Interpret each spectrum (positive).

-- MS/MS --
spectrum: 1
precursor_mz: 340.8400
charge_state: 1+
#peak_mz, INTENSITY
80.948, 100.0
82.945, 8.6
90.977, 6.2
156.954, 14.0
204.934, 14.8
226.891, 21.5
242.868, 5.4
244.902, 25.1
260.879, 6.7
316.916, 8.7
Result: Reads as inorganic or metal-containing ion. Retention 17 s.

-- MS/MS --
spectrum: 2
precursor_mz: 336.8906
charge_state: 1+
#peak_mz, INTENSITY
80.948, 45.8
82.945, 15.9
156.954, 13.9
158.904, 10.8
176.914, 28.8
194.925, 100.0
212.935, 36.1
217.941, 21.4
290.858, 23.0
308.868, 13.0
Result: Reads as inorganic or metal-containing ion. Retention 16 s.

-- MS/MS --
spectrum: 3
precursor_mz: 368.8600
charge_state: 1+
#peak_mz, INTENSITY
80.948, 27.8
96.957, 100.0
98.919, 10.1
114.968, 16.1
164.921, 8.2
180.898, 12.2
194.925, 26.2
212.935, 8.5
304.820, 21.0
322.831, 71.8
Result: Reads as inorganic or metal-containing ion. Retention 16 s.

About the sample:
Source given for the study: environmental samples
Mass spectrometer: Q Exactive
Preparation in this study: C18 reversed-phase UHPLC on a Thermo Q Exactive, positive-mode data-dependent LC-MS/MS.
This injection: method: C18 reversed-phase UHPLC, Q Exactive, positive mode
Title: EMP 500 Metabolomics
Tags: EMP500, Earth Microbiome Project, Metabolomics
